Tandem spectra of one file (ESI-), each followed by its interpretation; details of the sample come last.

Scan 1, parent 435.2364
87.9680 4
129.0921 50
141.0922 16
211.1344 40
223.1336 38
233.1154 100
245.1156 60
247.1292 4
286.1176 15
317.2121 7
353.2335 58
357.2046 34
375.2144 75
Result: By mass alone: 141.0922 C8H13O2-, 129.0921 C7H13O2-. Energy setting: 27.5.

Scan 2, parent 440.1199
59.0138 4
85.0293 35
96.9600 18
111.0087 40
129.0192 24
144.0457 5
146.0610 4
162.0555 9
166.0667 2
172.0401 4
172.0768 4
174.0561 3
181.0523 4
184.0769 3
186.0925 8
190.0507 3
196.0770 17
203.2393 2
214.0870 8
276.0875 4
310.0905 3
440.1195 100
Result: Tentative composition C19H22NO11-. Confidence 0.82. Energy setting: 27.5.
Peaks:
- 440.1195: precursor
- 276.0875: C14H14NO5-
- 214.0870: C13H12NO2-
- 196.0770: C13H10NO-
- 190.0507: C10H8NO3-
- 186.0925: C12H12NO-
- 184.0769: C12H10NO-
- 174.0561: C10H8NO2-
- 172.0768: C11H10NO-
- 172.0401: C10H6NO2-
- 166.0667: C12H8N-
- 162.0555: C9H8NO2-
- 146.0610: C9H8NO-
- 144.0457: C9H6NO-
- 129.0192: C5H5O4-
- 111.0087: C5H3O3-
- 85.0293: C4H5O2-
- 59.0138: C2H3O2-
Possible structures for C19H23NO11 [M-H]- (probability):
- O=C(O)C1OC(OC2C(O)C(CO)OC3OC(c4ccccc4)=NC32)C(O)C(O)C1O (0.38)
- CCOC(=O)CC1C(O)C(O)C(O)C(C(=O)O)N1C(=O)OCc1ccc(C(=O)O)cc1 (0.05)
- OCC1OC(C#Cc2coc(C#CC3OC(CO)C(O)C(O)C3O)n2)C(O)C(O)C1O (0.03)
- not listed (0.54)

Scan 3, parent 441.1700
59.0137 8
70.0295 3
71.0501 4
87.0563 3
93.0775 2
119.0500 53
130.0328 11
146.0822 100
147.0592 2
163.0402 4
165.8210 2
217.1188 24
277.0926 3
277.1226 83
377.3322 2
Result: By mass alone: 146.0822 C6H12NO3-, 119.0500 C8H7O-, 59.0137 C2H3O2-. Energy setting: 27.5.

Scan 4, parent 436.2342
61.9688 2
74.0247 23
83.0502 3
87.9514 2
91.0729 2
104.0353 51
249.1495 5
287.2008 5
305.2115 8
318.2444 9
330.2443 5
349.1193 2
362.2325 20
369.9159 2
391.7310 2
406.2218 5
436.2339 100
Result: Tentative composition C23H34NO7-. Confidence 0.86. Energy setting: 27.5.
Peaks:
- 436.2339: precursor
- 330.2443: C21H32NO2-
- 318.2444: C20H32NO2-
- 249.1495: C15H21O3-
- 104.0353: C3H6NO3-
- 83.0502: C5H7O-
- 74.0247: C2H4NO2-

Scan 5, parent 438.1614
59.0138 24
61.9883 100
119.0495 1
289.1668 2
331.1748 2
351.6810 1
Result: By mass alone: 59.0138 C2H3O2-. Candidate ion formulas, none certain: C17H28NO12- (score 0.87, explains 81%). Energy setting: 27.5.

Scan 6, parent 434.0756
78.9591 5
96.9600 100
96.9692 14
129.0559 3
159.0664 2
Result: Likely inorganic or metal-containing ion. Confidence 0.65. Energy setting: 27.5.

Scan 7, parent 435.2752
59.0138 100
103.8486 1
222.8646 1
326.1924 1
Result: C25H39O6-; most likely C25H40O6 as [M-H]-. No structure assigned. Confidence 0.78. Energy setting: 27.5.
Peaks:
- 59.0138: C2H3O2-

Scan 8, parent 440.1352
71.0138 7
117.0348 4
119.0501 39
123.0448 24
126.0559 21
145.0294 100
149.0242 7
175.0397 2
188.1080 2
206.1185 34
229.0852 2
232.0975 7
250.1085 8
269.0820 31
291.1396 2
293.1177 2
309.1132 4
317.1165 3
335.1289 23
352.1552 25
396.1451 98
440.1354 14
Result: Tentative composition C23H22NO8-. Confidence 0.69. Energy setting: 27.5.
Peaks:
- 440.1354: precursor
- 396.1451: C22H22NO6- (CO2 lost)
- 352.1552: C21H22NO4- (C2O4 lost)
- 335.1289: C21H19O4-
- 269.0820: C16H13O4-
- 250.1085: C13H16NO4-
- 232.0975: C13H14NO3-
- 206.1185: C12H16NO2-
- 149.0242: C8H5O3-
- 145.0294: C9H5O2-
- 126.0559: C6H8NO2-
- 123.0448: C7H7O2-
- 119.0501: C8H7O-
- 71.0138: C3H3O2-

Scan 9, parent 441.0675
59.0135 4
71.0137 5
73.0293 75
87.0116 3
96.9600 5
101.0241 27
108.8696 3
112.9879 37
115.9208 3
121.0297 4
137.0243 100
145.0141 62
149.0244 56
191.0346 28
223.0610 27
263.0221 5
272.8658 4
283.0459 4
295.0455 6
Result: Tentative composition C18H17O13-. Confidence 0.73. Energy setting: 27.5.
Peaks:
- 295.0455: C13H11O8-
- 283.0459: C12H11O8-
- 223.0610: C11H11O5-
- 191.0346: C10H7O4-
- 149.0244: C8H5O3-
- 145.0141: C5H5O5-
- 137.0243: C7H5O3-
- 112.9879: C4HO4-
- 101.0241: C4H5O3-
- 73.0293: C3H5O2-
- 71.0137: C3H3O2-

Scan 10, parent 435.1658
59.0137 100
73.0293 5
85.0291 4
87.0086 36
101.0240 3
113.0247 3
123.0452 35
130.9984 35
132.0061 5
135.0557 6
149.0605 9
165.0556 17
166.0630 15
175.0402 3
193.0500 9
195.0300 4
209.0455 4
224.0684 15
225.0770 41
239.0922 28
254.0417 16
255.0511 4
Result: C22H27O9-; most likely C22H28O9 as [M-H]-. No structure assigned. Confidence 0.75. Energy setting: 27.5.
Peaks:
- 239.0922: C12H15O5-
- 225.0770: C11H13O5-
- 193.0500: C10H9O4-
- 166.0630: C9H10O3-•
- 165.0556: C9H9O3-
- 149.0605: C9H9O2-
- 130.9984: C4H3O5-
- 123.0452: C7H7O2-
- 87.0086: C3H3O3-
- 85.0291: C4H5O2-
- 73.0293: C3H5O2-
- 59.0137: C2H3O2-
Possible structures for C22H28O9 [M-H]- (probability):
- Samaderine X, CC(=O)OC1C(=O)OC2CC3C(C)=CC(=O)C(O)C3(C)C3C(O)C(O)C4(C)OCC23C14 (0.18)
- not listed (0.82)

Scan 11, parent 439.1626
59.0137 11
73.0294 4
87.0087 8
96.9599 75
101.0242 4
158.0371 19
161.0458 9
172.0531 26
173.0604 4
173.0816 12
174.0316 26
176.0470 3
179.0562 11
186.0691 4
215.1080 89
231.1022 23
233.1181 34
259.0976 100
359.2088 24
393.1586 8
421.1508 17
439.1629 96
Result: By mass alone: 161.0458 C6H9O5-, 87.0087 C3H3O3-, 59.0137 C2H3O2-. Energy setting: 27.5.

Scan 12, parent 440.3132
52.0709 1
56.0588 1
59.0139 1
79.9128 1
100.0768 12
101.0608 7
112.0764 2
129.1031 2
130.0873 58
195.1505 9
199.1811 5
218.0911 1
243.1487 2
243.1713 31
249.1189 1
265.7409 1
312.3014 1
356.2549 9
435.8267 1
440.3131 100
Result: C23H42N3O5-; most likely C23H43N3O5 as [M-H]-. No structure assigned. Confidence 0.81. Energy setting: 27.5.
Peaks:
- 440.3131: precursor
- 356.2549: C18H34N3O4- (C5H8O lost)
- 243.1713: C12H23N2O3-
- 199.1811: C11H23N2O-
- 195.1505: C11H19N2O-
- 130.0873: C6H12NO2-
- 101.0608: C5H9O2-
- 100.0768: C5H10NO-
Possible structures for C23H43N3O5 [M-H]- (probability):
- CCCCC(=O)NC(CC(C)C)C(=O)NC(C(=O)NC(C(=O)O)C(C)CC)C(C)CC (in silico) (0.08)
- CCC(C)C(NC(=O)C(CC(C)C)NC(=O)C(NC(=O)CC(C)C)C(C)CC)C(=O)O (in silico) (0.05)
- CCCCC(=O)NC(C(=O)NC(CC(C)C)C(=O)NC(CC(C)C)C(=O)O)C(C)CC (in silico) (0.03)
- CCC(=O)NCCCOCCC(=O)N(C)C(C(=O)NC(C(=O)C(C)C)C(C)C)C(C)C (0.03)
- not listed (0.81)

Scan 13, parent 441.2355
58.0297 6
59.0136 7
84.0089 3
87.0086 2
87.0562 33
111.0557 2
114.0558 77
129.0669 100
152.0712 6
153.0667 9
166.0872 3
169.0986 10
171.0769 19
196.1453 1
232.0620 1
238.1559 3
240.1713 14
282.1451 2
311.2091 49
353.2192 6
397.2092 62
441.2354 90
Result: By mass alone: 169.0986 C8H13N2O2-, 129.0669 C5H9N2O2-, 114.0558 C5H8NO2-, 87.0562 C3H7N2O-, 59.0136 C2H3O2-, 58.0297 C2H4NO-. Candidate ion formulas, none certain: C20H33N4O7- (score 0.19, explains 81%). Energy setting: 27.5.

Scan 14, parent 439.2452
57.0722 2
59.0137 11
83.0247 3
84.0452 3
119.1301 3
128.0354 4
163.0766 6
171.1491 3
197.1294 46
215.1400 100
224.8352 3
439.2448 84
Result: Tentative composition C22H35N2O7-. Confidence 0.68. Energy setting: 27.5.
Peaks:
- 439.2448: precursor
- 215.1400: C10H19N2O3-
- 197.1294: C10H17N2O2-
- 163.0766: C10H11O2-
- 128.0354: C5H6NO3-
- 59.0137: C2H3O2-
Possible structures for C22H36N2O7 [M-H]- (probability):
- COc1ccc(OCC(O)CC[N+]2([O-])CNCC2CCCCCCC(=O)O)c(OC)c1 (0.26)
- not listed (0.74)

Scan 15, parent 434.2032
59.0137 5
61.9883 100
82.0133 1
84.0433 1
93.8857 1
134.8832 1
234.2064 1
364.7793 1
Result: Tentative composition C19H32NO10-. Confidence 0.68. Energy setting: 27.5.
Peaks:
- 59.0137: C2H3O2-

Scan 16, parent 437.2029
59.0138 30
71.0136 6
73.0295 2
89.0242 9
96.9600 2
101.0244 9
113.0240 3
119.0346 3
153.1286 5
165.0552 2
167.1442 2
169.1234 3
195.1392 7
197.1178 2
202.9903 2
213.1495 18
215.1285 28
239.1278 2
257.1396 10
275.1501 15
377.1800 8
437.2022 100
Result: Tentative composition C19H33O11-. Confidence 0.84. Energy setting: 27.5.
Peaks:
- 437.2022: precursor
- 275.1501: C13H23O6-
- 257.1396: C13H21O5-
- 215.1285: C11H19O4-
- 213.1495: C12H21O3-
- 197.1178: C11H17O3-
- 195.1392: C12H19O2-
- 169.1234: C10H17O2-
- 167.1442: C11H19O-
- 165.0552: C9H9O3-
- 153.1286: C10H17O-
- 119.0346: C4H7O4-
- 113.0240: C5H5O3-
- 101.0244: C4H5O3-
- 89.0242: C3H5O3-
- 73.0295: C3H5O2-
- 71.0136: C3H3O2-
- 59.0138: C2H3O2-

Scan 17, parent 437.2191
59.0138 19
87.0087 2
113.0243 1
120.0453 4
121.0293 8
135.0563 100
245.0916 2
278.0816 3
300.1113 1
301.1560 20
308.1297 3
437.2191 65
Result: Tentative composition C24H29N4O4-. Confidence 0.68. Energy setting: 27.5.
Peaks:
- 437.2191: precursor
- 301.1560: C17H21N2O3-
- 135.0563: C7H7N2O-
- 121.0293: C7H5O2-
- 59.0138: C2H3O2-
Possible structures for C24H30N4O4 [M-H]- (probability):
- O=C(CCCCCCCCC(=O)NN=Cc1ccccc1O)NN=Cc1ccccc1O (0.14)
- O=C(CCCCCCCCC(=O)NN=Cc1ccc(O)cc1)NN=Cc1ccc(O)cc1 (0.05)
- not listed (0.81)

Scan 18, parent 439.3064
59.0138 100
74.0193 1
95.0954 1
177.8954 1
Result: C25H43O6-; most likely C25H44O6 as [M-H]-. No structure assigned. Confidence 0.85. Energy setting: 27.5.
Peaks:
- 59.0138: C2H3O2-

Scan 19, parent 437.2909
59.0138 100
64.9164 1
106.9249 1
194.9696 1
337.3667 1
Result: C25H41O6-; most likely C25H42O6 as [M-H]-. No structure assigned. Confidence 0.79. Energy setting: 27.5.
Peaks:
- 59.0138: C2H3O2-
Possible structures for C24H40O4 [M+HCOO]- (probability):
- C=CC(C)(CCC1C(C)(OC(C)=O)CCC2C(C)(C)CCCC21C)OC(C)=O (0.11)
- not listed (0.89)

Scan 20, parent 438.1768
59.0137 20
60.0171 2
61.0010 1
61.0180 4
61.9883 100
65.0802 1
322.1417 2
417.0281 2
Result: By mass alone: 59.0137 C2H3O2-. Candidate ion formulas, none certain: C21H28NO9- (score 0.80, explains 69%). Energy setting: 27.5.

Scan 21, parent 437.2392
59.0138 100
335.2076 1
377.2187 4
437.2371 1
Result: Tentative composition C20H37O10-. Confidence 0.57. Energy setting: 27.5.
Peaks:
- 437.2371: precursor
- 377.2187: C18H33O8- (C2H4O2 lost)
- 59.0138: C2H3O2-

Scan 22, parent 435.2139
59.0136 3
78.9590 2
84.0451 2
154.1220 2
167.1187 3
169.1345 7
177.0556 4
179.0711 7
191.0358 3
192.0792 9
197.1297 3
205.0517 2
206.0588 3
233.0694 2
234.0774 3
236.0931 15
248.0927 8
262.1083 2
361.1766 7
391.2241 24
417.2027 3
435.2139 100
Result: Tentative composition C22H31N2O7-. Confidence 0.82. Energy setting: 27.5.
Peaks:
- 435.2139: precursor
- 417.2027: C22H29N2O6- (H2O lost)
- 391.2241: C21H31N2O5- (CO2 lost)
- 361.1766: C19H25N2O5- (C3H6O2 lost)
- 262.1083: C14H16NO4-
- 248.0927: C13H14NO4-
- 236.0931: C12H14NO4-
- 234.0774: C12H12NO4-
- 206.0588: C11H10O4-•
- 205.0517: C11H9O4-
- 197.1297: C10H17N2O2-
- 192.0792: C11H12O3-•
- 191.0358: C10H7O4-
- 179.0711: C10H11O3-
- 177.0556: C10H9O3-
- 169.1345: C9H17N2O-
- 167.1187: C9H15N2O-
- 84.0451: C4H6NO-
- 59.0136: C2H3O2-

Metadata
Source given for the study: Selaginella moellendorffii
Acquired on: Q Exactive
Study: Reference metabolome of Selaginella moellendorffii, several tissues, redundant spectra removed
